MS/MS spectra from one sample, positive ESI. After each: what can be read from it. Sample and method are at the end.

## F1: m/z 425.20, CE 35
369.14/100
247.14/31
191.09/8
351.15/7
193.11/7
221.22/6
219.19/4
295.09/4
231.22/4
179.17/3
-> Ion formula probably C25H29O6+. The call may need more than this one scan. RT = 45.4 min

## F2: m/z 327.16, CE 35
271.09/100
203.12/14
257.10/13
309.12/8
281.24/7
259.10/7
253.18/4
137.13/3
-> Ion formula probably C20H23O4+. The call may need more than this one scan. RT = 44.1 min

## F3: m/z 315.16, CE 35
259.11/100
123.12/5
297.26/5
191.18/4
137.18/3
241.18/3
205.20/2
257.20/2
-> Ion formula probably C19H23O4+. The call may need more than this one scan. RT = 40.9 min

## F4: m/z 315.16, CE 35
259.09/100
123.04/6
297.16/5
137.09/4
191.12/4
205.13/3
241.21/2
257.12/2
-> Ion formula probably C19H23O4+. The call may need more than this one scan. RT = 40.9 min

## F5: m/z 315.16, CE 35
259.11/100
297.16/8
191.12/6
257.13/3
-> Ion formula probably C19H23O4+. The call may need more than this one scan. RT = 40.8 min

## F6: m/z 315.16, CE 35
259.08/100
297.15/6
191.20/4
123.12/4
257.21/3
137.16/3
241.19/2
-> Ion formula probably C19H23O4+. The call may need more than this one scan. RT = 40.9 min

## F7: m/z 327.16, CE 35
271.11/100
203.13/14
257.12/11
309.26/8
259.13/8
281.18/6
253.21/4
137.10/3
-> Ion formula probably C20H23O4+. The call may need more than this one scan. RT = 44.1 min

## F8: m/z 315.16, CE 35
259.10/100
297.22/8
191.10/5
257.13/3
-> Ion formula probably C19H23O4+. The call may need more than this one scan. RT = 40.8 min

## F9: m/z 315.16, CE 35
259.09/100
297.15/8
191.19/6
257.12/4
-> Ion formula probably C19H23O4+. The call may need more than this one scan. Estimated probability 0.77. RT = 40.8 min.
Candidates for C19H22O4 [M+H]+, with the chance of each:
- C=CC(C)(C)c1cc2cc3c(cc2oc1=O)OC(C(C)(C)O)C3: 0.41
- C=CC(C)(C)c1cc2ccc3c(c2oc1=O)CC(C(C)(C)O)O3: 0.04
- not listed: 0.55

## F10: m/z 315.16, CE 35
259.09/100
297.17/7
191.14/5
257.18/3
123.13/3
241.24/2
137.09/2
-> Ion formula probably C19H23O4+. The call may need more than this one scan. RT = 40.8 min

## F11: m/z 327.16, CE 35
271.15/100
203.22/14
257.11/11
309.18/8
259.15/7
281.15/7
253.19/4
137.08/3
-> Ion formula probably C20H23O4+. The call may need more than this one scan. RT = 44.0 min

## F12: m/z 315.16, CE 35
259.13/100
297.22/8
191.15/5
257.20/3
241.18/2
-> Ion formula probably C19H23O4+. The call may need more than this one scan. RT = 40.8 min

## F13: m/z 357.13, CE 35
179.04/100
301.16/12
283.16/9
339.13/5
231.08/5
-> Ion formula probably C20H21O6+. The call may need more than this one scan. RT = 42.7 min

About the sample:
Listed for the study as a whole: Glycyrrhiza glabra, Glycyrrhiza pallidiflora, Glycyrrhiza uralensis
Mass spectrometer: LTQ-FT (Thermo Fisher Scientific)
This injection: isolate: KDRI2022_SE34_GU0001; organism: Glycyrrhiza uralensis; tissue: leaf
Dataset: Comparison of leaf metabolits among Glycyrrhiza species
Accession: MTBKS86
